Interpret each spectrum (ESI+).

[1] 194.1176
58.0657 0.17 [C3H8N+ (loss of C8H8O2)], 71.9522 0.07, 107.0492 0.03 [C7H7O+ (loss of C4H9NO)], 111.9682 0.05, 123.0917 0.08, 129.9794 0.03, 130.9888 0.04, 133.1017 0.02, 135.0441 0.64 [C8H7O2+ (loss of C3H9N)], 194.1176 1.00 [C11H16NO2+ (precursor)]
ID: Likely formula C11H16NO2 ([M]+, ion C11H16NO2+). Estimated probability 0.79. It comes off at 2.6 min.
Chance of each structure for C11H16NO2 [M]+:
- (4-carboxyphenyl)methyl-trimethylazanium, C[N+](C)(C)Cc1ccc(C(=O)O)cc1 (0.48)
- (3-carboxyphenyl)methyl-trimethylazanium, C[N+](C)(C)Cc1cccc(C(=O)O)c1 (0.03)
- none of these (0.49)

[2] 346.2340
74.0606 0.06 [C3H8NO+], 86.0966 0.24 [C5H12N+], 101.0710 0.14 [C4H9N2O+], 142.1234 0.06 [C8H16NO+], 187.1442 1.00 [C9H19N2O2+ (loss of C7H13NO3)], 188.1476 0.05, 215.1393 0.17 [C10H19N2O3+ (loss of C6H13NO2)]
ID: [M+H]+ of C16H31N3O5; a weak lead is Thr-Leu-Ile, CCC(C)C(NC(=O)C(CC(C)C)NC(=O)C(N)C(C)O)C(=O)O or something close to it. Class: Polypeptides. Estimated probability 0.52. It comes off at 2.6 min.
Chance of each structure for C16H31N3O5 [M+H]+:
- Thr-Ile-Ile, CCC(C)C(NC(=O)C(NC(=O)C(N)C(C)O)C(C)CC)C(=O)O (0.13)
- Thr-Ile-Leu, CCC(C)C(NC(=O)C(N)C(C)O)C(=O)NC(CC(C)C)C(=O)O (0.07)
- Thr-Leu-Ile, CCC(C)C(NC(=O)C(CC(C)C)NC(=O)C(N)C(C)O)C(=O)O (0.05)
- none of these (0.75)

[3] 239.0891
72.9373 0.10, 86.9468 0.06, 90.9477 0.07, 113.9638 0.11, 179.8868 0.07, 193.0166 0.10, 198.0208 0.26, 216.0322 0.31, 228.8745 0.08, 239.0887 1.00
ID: Ion formula probably C10H16NaO5+. This ion alone may not settle the call. It comes off at 2.6 min.

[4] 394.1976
51.0201 0.05, 55.0549 0.05 [C4H7+], 70.0653 0.08 [C4H8N+], 70.9821 0.04, 72.0811 1.00 [C4H10N+], 84.0809 0.07 [C5H10N+], 86.0966 0.07 [C5H12N+], 91.9131 0.05, 102.0551 0.08 [C4H8NO2+], 106.0621 0.05, 120.0808 0.10 [C8H10N+], 166.0869 0.10 [C9H12NO2+], 201.1239 0.49 [C9H17N2O3+ (loss of C10H11NO3)], 220.2048 0.06, 229.1183 0.35 [C10H17N2O4+ (loss of C9H11NO2)], 277.1199 0.07, 345.3955 0.07
ID: [M+H]+ of C19H27N3O6; a weak lead is Val-Glu-Phe, CC(C)C(N)C(=O)NC(CCC(=O)O)C(=O)NC(Cc1ccccc1)C(=O)O or something close to it. Estimated probability 0.69. It comes off at 2.6 min.
Chance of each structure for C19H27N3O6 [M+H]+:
- Val-Glu-Phe, CC(C)C(N)C(=O)NC(CCC(=O)O)C(=O)NC(Cc1ccccc1)C(=O)O (0.69)
- none of these (0.31)

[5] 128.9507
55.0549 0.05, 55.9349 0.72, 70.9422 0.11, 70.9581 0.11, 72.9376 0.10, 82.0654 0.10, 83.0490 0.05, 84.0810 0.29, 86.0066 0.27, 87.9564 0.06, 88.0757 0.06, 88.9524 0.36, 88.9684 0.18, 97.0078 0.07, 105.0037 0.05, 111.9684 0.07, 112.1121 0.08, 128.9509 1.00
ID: Likely inorganic or metal-containing ion. Estimated probability 0.80. It comes off at 2.6 min.

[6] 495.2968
56.0500 0.07 [C3H6N+], 84.0810 0.13 [C5H10N+], 86.0967 0.09 [C5H12N+], 100.0757 0.13 [C5H10NO+], 112.1121 0.33 [C7H14N+], 136.0756 0.08 [C8H10NO+], 155.1181 0.29 [C8H15N2O+], 225.0910 0.08 [C15H13O2+], 253.0840 0.08 [C14H11N3O2+•], 443.8416 0.07, 466.2711 0.31 [C27H36N3O4+ (loss of CH3N)], 469.5601 0.07, 478.2711 0.08 [C28H36N3O4+ (loss of NH3)], 495.2978 1.00 [C28H39N4O4+ (precursor)]
ID: Likely formula C28H38N4O4 ([M+H]+, ion C28H39N4O4+). Estimated probability 0.89. It comes off at 2.5 min.
Chance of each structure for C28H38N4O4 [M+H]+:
- O=C1CC2NCCCNCCCCN(CCCN1)C(=O)CCc1ccc(O)c(c1)Oc1ccc2cc1 (in silico) (0.13)
- O=C1CC(c2ccc(O)cc2)NCCCNCCCCN(C(=O)C=Cc2ccc(O)cc2)CCCN1 (0.03)
- none of these (0.84)

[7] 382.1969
57.9312 0.04, 86.0965 0.10 [C5H12N+], 87.0556 0.11 [C3H7N2O+], 136.0760 0.44 [C8H10NO+], 160.0761 0.06 [C10H10NO+], 165.8997 0.05, 178.0862 0.06 [C10H12NO2+], 180.1022 0.10 [C10H14NO2+], 223.1080 1.00 [C11H15N2O3+ (loss of C7H13NO3)], 251.1030 0.06 [C12H15N2O4+ (loss of C6H13NO2)], 293.7799 0.05, 309.2717 0.04
ID: [M+H]+ of C18H27N3O6; a weak lead is Ser-Tyr-Ile, CCC(C)C(NC(=O)C(Cc1ccc(O)cc1)NC(=O)C(N)CO)C(=O)O or something close to it. Estimated probability 0.51. It comes off at 2.4 min.
Chance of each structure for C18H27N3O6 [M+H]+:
- Ser-Tyr-Ile, CCC(C)C(NC(=O)C(Cc1ccc(O)cc1)NC(=O)C(N)CO)C(=O)O (0.17)
- Ser-Tyr-Leu, CC(C)CC(NC(=O)C(Cc1ccc(O)cc1)NC(=O)C(N)CO)C(=O)O (0.13)
- none of these (0.70)

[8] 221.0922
65.9278 0.02, 89.0600 0.02, 90.9769 0.15, 157.1023 0.03, 161.0711 0.57 [C9H9N2O+ (loss of C2H4O2)], 172.0976 0.02, 175.0877 0.04 [C10H11N2O+ (loss of CH2O2)], 221.0927 1.00 [C11H13N2O3+ (precursor)]
ID: Likely formula C11H12N2O3 ([M+H]+, ion C11H13N2O3+). A better scan would help confirm this. Estimated probability 0.82. It comes off at 2.6 min.

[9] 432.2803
87.0442 0.06 [C4H7O2+], 89.0598 1.00 [C4H9O2+], 133.0860 0.58 [C6H13O3+], 177.1124 0.15 [C8H17O4+], 391.2462 0.09, 415.2540 0.11 [C18H39O10+ (loss of NH3)]
ID: Likely Nonaethylene glycol, OCCOCCOCCOCCOCCOCCOCCOCCOCCO (C18H38O10, [M+NH4]+). Class: Organooxygen compounds. Estimated probability 0.88. It comes off at 2.6 min.
Chance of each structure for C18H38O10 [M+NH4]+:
- Nonaethylene glycol, OCCOCCOCCOCCOCCOCCOCCOCCOCCO (0.88)
- none of these (0.12)

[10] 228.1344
59.0159 0.04, 70.0656 0.26 [C4H8N+ (loss of C6H10N2O3)], 72.0808 0.04, 84.0443 0.04 [C4H6NO+ (loss of C6H12N2O2)], 86.0966 1.00 [C5H12N+ (loss of C5H6N2O3)], 87.0554 0.13 [C3H7N2O+ (loss of C7H11NO2)], 98.0239 0.04, 102.0913 0.03, 138.0917 0.05 [C8H12NO+ (loss of C2H6N2O2)], 141.1022 0.18 [C7H13N2O+ (loss of C3H5NO2)], 155.1177 0.27 [C8H15N2O+ (loss of C2H3NO2)], 183.1131 0.05 [C9H15N2O2+ (loss of CH3NO)], 200.1391 0.20 [C9H18N3O2+ (loss of CO)], 206.0779 0.04
ID: Ion formula probably C10H18N3O3+. This spectrum alone may not be enough to confirm it. Estimated probability 0.83. It comes off at 2.6 min.

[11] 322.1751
55.0551 0.04 [C4H7+], 72.0811 1.00 [C4H10N+], 86.0969 0.05 [C5H12N+], 120.0809 0.39 [C8H10N+], 129.1026 0.06 [C6H13N2O+ (loss of C10H11NO3)], 157.0981 0.18 [C7H13N2O2+ (loss of C9H11NO2)], 166.0861 0.46 [C9H12NO2+ (loss of C7H12N2O2)], 177.1027 0.14 [C10H13N2O+ (loss of C6H11NO3)], 223.1076 0.32 [C11H15N2O3+ (loss of C5H9NO)], 322.1784 0.09 [C16H24N3O4+ (precursor)]
ID: [M+H]+ of C16H23N3O4; probably Val-Gly-Phe, CC(C)C(N)C(=O)NCC(=O)NC(Cc1ccccc1)C(=O)O or a near isomer. Estimated probability 0.72. It comes off at 2.4 min.
Chance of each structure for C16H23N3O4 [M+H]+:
- Val-Gly-Phe, CC(C)C(N)C(=O)NCC(=O)NC(Cc1ccccc1)C(=O)O (0.72)
- none of these (0.28)

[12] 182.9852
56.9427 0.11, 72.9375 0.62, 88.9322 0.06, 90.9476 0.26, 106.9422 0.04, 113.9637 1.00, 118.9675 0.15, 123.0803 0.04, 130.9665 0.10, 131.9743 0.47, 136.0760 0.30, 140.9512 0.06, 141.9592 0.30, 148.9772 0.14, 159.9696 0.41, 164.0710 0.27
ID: Likely inorganic or metal-containing ion. Estimated probability 0.80. It comes off at 2.6 min.

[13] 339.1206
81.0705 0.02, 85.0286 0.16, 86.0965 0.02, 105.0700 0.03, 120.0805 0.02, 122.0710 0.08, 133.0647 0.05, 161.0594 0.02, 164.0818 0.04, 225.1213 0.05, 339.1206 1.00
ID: Fragments with one fitting formula: 122.0710 C6H8N3+, 120.0805 C8H10N+, 105.0700 C8H9+, 86.0965 C5H12N+, 85.0286 C4H5O2+, 81.0705 C6H9+. No formula scored well. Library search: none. It comes off at 2.7 min.

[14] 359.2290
70.0656 0.08 [C4H8N+], 86.0966 0.75 [C5H12N+], 87.0554 0.04, 141.1022 0.15 [C7H13N2O+], 155.1181 0.23 [C8H15N2O+], 183.1128 0.22 [C9H15N2O2+ (loss of C7H16N2O3)], 200.1395 1.00 [C9H18N3O2+ (loss of C7H13NO3)], 228.1346 0.12 [C10H18N3O3+ (loss of C6H13NO2)], 229.1558 0.07 [C11H21N2O3+ (loss of C5H10N2O2)]
ID: [M+H]+ of C16H30N4O5; a weak lead is Asn-Ile-Leu, CCC(C)C(NC(=O)C(N)CC(N)=O)C(=O)NC(CC(C)C)C(=O)O or something close to it. Estimated probability 0.52. It comes off at 2.6 min.

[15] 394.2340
55.0547 0.06 [C4H7+], 70.0656 0.12 [C4H8N+], 72.0811 0.45 [C4H10N+], 86.0966 1.00 [C5H12N+], 90.9545 0.06, 94.0653 0.09 [C6H8N+], 112.0759 0.14 [C6H10NO+], 120.0806 0.06 [C8H10N+], 182.1307 0.09, 183.1127 0.07 [C9H15N2O2+], 185.1649 0.68 [C10H21N2O+], 213.1597 0.12 [C11H21N2O2+ (loss of C9H11NO3)]
ID: [M+H]+ of C20H31N3O5; a weak lead is Leu-Val-Tyr, CC(C)CC(N)C(=O)NC(C(=O)NC(Cc1ccc(O)cc1)C(=O)O)C(C)C or something close to it. Estimated probability 0.52. It comes off at 2.4 min.
Chance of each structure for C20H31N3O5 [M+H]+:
- Leu-Val-Tyr, CC(C)CC(N)C(=O)NC(C(=O)NC(Cc1ccc(O)cc1)C(=O)O)C(C)C (0.41)
- Ile-Val-Tyr, CCC(C)C(N)C(=O)NC(C(=O)NC(Cc1ccc(O)cc1)C(=O)O)C(C)C (0.12)
- none of these (0.47)

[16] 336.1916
72.0811 1.00 [C4H10N+], 86.0967 0.07 [C5H12N+], 120.0811 0.40 [C8H10N+], 143.1180 0.99 [C7H15N2O+ (loss of C10H11NO3)], 166.0868 0.57 [C9H12NO2+ (loss of C8H14N2O2)], 171.1130 0.47 [C8H15N2O2+ (loss of C9H11NO2)], 237.1240 0.12 [C12H17N2O3+ (loss of C5H9NO)], 316.3669 0.07
ID: [M+H]+ of C17H25N3O4; a weak lead is Ala-Val-Phe, CC(N)C(=O)NC(C(=O)NC(Cc1ccccc1)C(=O)O)C(C)C or something close to it. Estimated probability 0.53. It comes off at 2.5 min.
Chance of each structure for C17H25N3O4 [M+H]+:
- Ala-Val-Phe, CC(N)C(=O)NC(C(=O)NC(Cc1ccccc1)C(=O)O)C(C)C (0.25)
- Val-Ala-Phe, CC(NC(=O)C(N)C(C)C)C(=O)NC(Cc1ccccc1)C(=O)O (0.07)
- none of these (0.68)

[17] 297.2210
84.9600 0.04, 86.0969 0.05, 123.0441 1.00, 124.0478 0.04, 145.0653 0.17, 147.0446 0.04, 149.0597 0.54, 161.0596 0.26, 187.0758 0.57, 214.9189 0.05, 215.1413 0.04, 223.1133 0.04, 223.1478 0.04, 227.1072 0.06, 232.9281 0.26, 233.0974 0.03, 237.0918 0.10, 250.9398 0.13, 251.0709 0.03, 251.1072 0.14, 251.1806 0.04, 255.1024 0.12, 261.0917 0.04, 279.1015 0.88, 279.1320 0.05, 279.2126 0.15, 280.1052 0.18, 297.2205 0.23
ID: Ion formula probably C21H29O+. A better scan would help confirm this. Some main peaks are unassigned, so the spectrum may be mixed. It comes off at 2.6 min.

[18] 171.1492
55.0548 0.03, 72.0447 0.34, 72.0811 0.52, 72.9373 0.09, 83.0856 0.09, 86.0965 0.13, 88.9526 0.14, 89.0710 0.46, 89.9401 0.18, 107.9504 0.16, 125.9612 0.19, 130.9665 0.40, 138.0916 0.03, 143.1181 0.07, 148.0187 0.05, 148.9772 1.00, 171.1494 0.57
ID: Ion formula probably C9H19N2O+. It comes off at 2.5 min.

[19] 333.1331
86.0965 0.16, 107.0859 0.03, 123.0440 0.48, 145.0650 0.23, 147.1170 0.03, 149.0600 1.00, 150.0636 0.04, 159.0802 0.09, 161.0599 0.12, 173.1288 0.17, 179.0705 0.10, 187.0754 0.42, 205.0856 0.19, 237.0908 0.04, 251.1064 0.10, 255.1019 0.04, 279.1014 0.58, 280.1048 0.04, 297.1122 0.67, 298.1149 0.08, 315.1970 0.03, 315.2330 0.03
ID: Neutral losses: 2 H2O to 297.1122, 3 H2O to 279.1014, C6H10O4 to 187.0754. Fragments with one fitting formula: 173.1288 C8H17N2O2+, 123.0440 C7H7O2+, 86.0965 C5H12N+. No formula scored well. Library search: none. It comes off at 2.7 min.

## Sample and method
Organism or sample type: Rattus norvegicus
MS platform: Q Exactive
Preparation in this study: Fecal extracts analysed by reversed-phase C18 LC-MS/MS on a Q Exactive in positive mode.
This injection: treatment: prebiotic diet; material: feces; setting: normal light-dark cycle
Study: ONR Primary - Rat - fecal
MassIVE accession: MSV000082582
